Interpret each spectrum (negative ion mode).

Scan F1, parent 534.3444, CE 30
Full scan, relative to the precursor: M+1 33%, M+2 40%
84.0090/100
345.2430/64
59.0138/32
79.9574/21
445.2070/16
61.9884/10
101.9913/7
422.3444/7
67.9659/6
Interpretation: Ranked ion formulas (unconfirmed): C30H48NO7- (score 0.81, explains 68%). The first would be C30H49NO7 as [M-H]-. Retention 12.7 min.

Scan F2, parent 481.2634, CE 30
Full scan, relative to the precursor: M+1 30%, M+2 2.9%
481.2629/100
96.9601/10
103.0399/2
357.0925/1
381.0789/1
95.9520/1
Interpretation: Ion formula probably C26H41O6S-. Retention 12.7 min.

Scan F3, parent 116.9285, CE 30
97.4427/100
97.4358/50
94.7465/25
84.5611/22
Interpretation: Likely inorganic or metal-containing ion. A better scan would help confirm this. Retention 12.6 min.

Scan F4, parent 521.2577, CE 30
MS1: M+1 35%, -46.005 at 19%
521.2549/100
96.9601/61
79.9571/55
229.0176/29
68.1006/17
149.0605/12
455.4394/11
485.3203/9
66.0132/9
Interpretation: Ranked ion formulas (unconfirmed): C28H41O7S- (score 0.44, explains 64%). Retention 12.6 min.

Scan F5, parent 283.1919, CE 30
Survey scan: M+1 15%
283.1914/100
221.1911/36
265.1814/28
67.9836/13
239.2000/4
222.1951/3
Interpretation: Precursor loses H2O to 265.1814. Fragments: 265.1814 C16H25O3-, 221.1911 C15H25O-. A weak lead: FA 16:2;O2, C16H28O4, [M-H]-. Retention 12.7 min.

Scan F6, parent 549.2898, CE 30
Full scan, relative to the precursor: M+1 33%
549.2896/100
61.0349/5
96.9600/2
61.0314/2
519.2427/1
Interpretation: Ion formula probably C30H45O7S-. Retention 12.7 min.

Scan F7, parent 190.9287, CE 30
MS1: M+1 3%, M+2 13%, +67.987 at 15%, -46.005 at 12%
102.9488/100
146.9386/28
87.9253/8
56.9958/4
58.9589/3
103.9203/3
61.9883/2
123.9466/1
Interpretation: Likely inorganic or metal-containing ion. Retention 12.9 min.

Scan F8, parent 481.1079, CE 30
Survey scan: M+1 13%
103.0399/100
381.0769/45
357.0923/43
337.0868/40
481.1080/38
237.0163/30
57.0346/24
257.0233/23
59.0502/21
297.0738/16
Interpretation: Ranked ion formulas (unconfirmed): C24H21N2O7S- (score 0.14, explains 91%). Retention 12.6 min.

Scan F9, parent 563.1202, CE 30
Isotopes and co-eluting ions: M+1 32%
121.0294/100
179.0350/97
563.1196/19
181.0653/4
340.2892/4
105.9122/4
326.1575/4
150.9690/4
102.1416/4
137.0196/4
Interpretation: Likely formula C29H24O12 ([M-H]-, ion C29H23O12-). Retention 12.9 min.

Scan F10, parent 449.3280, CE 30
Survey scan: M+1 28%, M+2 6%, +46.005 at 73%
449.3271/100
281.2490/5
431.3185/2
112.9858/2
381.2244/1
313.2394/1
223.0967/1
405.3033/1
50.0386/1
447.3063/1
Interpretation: Precursor loses H2O to 431.3185. Ion formula probably C27H45O5-. Retention 12.8 min.

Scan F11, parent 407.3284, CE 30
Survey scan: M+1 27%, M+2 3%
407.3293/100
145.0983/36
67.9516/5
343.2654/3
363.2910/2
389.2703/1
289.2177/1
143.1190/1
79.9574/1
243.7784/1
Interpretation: Fragments: 363.2910 C23H39O3-, 343.2654 C23H35O2-, 145.0983 C6H13N2O2-. Likely formula C24H44N2O3 ([M-H]-, ion C24H43N2O3-). Class: Carboxylic acids and derivatives. Retention 12.8 min.

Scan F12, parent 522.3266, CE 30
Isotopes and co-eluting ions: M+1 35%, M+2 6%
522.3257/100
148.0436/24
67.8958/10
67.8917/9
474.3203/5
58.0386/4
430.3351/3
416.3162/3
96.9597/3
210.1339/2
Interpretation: Likely Met-CDCA, CSCCC(NC(=O)CCC(C)C1CCC2C3C(O)CC4CC(O)CCC4(C)C3CCC12C)C(=O)O or a close isomer (C29H49NO5S, [M-H]-). Class: Steroids and steroid derivatives. Retention 12.8 min.

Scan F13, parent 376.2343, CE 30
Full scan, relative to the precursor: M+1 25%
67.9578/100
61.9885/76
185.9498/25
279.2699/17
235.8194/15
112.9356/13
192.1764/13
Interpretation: Composition C18H34NO7-; not identified further. A better scan would help confirm this. Much of the strong signal is not assigned to this ion. Retention 12.8 min.

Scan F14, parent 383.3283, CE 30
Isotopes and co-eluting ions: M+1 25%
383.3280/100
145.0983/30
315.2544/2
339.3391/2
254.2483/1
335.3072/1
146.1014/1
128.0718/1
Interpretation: Tentatively 2-amino-6-(hexadecanoylamino)hexanoic acid, CCCCCCCCCCCCCCCC(=O)NCCCCC(N)C(=O)O or a related isomer (C22H44N2O3, [M-H]-). Retention 12.9 min.
Candidates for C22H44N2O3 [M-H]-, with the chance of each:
2-amino-6-(hexadecanoylamino)hexanoic acid, CCCCCCCCCCCCCCCC(=O)NCCCCC(N)C(=O)O 0.67
Lys-C16:0, CCCCCCCCCCCCCCCC(=O)NC(CCCCN)C(=O)O 0.05
something else 0.28

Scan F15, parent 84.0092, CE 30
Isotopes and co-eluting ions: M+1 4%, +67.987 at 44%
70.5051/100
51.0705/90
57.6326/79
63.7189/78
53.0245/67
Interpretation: Composition C3H2NO2-; not identified further. A better scan would help confirm this. Much of the strong signal is not assigned to this ion. Retention 12.9 min.

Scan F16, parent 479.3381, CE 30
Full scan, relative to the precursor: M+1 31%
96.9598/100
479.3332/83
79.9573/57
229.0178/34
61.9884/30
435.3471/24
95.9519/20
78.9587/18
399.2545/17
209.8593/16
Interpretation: Precursor loses CO2 to 435.3471. Ion formula probably C28H47O6-. A better scan would help confirm this. Retention 12.6 min.

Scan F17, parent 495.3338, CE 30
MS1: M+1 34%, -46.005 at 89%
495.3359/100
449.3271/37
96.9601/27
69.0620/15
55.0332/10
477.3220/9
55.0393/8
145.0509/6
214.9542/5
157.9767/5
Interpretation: Precursor loses H2O to 477.3220, CH2O2 to 449.3271. Retention 12.8 min.

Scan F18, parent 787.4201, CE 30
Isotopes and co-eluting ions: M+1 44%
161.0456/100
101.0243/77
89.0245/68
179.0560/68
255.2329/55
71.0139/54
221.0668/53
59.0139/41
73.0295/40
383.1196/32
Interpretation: Not annotated. Retention 12.7 min.

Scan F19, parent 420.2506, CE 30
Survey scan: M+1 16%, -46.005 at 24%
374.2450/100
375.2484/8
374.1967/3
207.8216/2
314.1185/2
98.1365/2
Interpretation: Precursor loses CH2O2 to 374.2450. Ion formula probably C22H34N3O5-. Retention 12.6 min.

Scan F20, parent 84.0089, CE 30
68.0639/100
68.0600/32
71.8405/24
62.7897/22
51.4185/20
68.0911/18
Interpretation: Ion formula probably C3H2NO2-. A better scan would help confirm this. Much of the strong signal is not assigned to this ion. Retention 12.6 min.

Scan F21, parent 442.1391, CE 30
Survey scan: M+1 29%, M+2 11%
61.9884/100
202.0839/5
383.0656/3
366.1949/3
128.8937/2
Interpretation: Ion formula probably C23H19F3N3O3-. Retention 12.7 min.

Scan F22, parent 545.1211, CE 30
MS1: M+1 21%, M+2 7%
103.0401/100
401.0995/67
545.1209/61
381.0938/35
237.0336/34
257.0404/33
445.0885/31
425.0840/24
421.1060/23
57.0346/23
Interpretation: Unknown. Retention 12.8 min.

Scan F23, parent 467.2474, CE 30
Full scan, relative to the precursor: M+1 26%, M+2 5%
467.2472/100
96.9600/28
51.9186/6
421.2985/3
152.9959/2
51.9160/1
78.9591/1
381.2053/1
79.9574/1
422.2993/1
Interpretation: Likely formula C25H40O6S ([M-H]-, ion C25H39O6S-). Retention 12.6 min.
Candidates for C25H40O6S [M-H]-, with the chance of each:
halisulfate 9, CC1CCC2C(=CCCC2(C)C)C1(C)CCC(CCCC1=CC(=O)OC1)COS(=O)(=O)O 0.43
CC1CCC2C(=CCCC2(C)C)C1(C)CCC(CCCC1=CCOC1=O)COS(=O)(=O)O 0.06
something else 0.51

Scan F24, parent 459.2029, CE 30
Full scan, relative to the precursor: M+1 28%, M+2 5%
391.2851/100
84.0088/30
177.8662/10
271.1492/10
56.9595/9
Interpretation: Ion formula probably C25H31O8-. A better scan would help confirm this. Much of the strong signal is not assigned to this ion. Retention 12.7 min.

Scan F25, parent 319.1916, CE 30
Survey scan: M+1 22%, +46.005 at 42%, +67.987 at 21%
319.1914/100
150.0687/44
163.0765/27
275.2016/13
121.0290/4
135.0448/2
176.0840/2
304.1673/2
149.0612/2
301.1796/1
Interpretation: Precursor loses CO2 to 275.2016. Peaks explained: 275.2016 C18H27O2-, 163.0765 C10H11O2-. Tentatively 5'-Carboxy-alpha-chromanol, Cc1c(C)c2c(c(C)c1O)CCC(C)(CCCC(C)C(=O)O)O2 (C19H28O4, [M-H]-). Retention 12.7 min.
Candidates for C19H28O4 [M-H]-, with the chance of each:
5'-Carboxy-alpha-chromanol, Cc1c(C)c2c(c(C)c1O)CCC(C)(CCCC(C)C(=O)O)O2 0.53
CC1=C(C)C(=O)C(CCCCCCCCCC(=O)O)=C(C)C1=O 0.06
CCCCCCC1(C(=O)O)CCc2c(C)c(O)c(C)c(C)c2O1 0.06
CCC1CCc2c(C)c(O)c(C)c(C)c2OCCCCC(=O)O1 0.03
something else 0.32

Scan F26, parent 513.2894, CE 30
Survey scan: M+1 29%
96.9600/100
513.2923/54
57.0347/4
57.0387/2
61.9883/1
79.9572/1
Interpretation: Ranked ion formulas (unconfirmed): C27H45O7S- (score 0.24, explains 84%). Retention 12.6 min.

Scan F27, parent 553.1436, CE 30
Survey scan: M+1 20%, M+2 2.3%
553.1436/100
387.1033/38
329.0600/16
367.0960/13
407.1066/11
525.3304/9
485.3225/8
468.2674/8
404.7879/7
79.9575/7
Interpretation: Ranked ion formulas (unconfirmed): C31H25N2O6S- (score 0.12, explains 64%). Retention 12.9 min.

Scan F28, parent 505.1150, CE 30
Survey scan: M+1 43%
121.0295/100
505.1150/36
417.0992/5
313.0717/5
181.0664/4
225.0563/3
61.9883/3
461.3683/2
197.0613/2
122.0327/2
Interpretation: Ion formula probably C27H21O10-. Retention 12.9 min.

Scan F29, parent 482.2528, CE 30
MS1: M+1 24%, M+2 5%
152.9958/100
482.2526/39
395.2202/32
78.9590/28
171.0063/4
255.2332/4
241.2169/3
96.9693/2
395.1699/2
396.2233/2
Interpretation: Assigned ions: 395.2202 C18H36O7P-, 152.9958 C3H6O5P-, 78.9590 O3P-. A weak lead: LPS 15:0, C21H42NO9P, [M-H]-. Retention 12.9 min.

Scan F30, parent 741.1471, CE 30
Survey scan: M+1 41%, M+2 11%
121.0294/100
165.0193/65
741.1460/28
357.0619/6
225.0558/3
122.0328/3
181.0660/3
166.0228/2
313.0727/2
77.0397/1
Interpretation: Tentatively O=C(O)c1ccc(C(=O)OCCOC(=O)c2ccc(C(=O)OCCOC(=O)c3ccc(C(=O)OCCOC(=O)c4ccc(C(=O)O)cc4)cc3)cc2)cc1 (C38H30O16, [M-H]-). Retention 12.8 min.
Candidates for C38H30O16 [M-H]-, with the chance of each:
O=C(O)c1ccc(C(=O)OCCOC(=O)c2ccc(C(=O)OCCOC(=O)c3ccc(C(=O)OCCOC(=O)c4ccc(C(=O)O)cc4)cc3)cc2)cc1 0.56
O=C(O)c1cccc(C(=O)OCCOC(=O)c2cccc(C(=O)OCCOC(=O)c3cccc(C(=O)OCCOC(=O)c4cccc(C(=O)O)c4)c3)c2)c1 (in silico) 0.03
something else 0.41

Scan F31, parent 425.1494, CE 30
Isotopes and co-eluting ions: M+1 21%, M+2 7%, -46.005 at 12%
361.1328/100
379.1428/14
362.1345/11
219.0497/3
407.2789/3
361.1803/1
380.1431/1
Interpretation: Precursor loses CH2O2 to 379.1428, CH2O2 + H2O to 361.1328. Ranked ion formulas (unconfirmed): C18H25N4O6S- (score 0.11, explains 83%). Retention 12.6 min.

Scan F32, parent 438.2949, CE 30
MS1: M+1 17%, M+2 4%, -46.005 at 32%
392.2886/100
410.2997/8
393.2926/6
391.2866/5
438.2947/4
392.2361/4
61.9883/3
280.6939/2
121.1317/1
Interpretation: Precursor loses CH2O2 to 392.2886. Composition C25H41O6-; not identified further. The selected precursor is its M+1 isotope peak. Retention 12.7 min.

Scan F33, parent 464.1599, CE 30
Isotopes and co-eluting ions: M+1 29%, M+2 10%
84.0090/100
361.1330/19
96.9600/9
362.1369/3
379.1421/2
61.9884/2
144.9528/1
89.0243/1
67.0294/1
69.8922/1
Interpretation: Ranked ion formulas (unconfirmed): C19H30NO10S- (score 0.70, explains 87%). The first would be C19H31NO10S as [M-H]-. Retention 12.7 min.

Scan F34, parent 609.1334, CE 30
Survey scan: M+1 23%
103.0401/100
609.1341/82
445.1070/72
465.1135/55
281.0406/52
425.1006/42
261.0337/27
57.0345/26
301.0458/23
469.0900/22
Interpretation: Unknown. Retention 12.9 min.

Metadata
Instrument: Thermo Scientific Q Exactive Plus
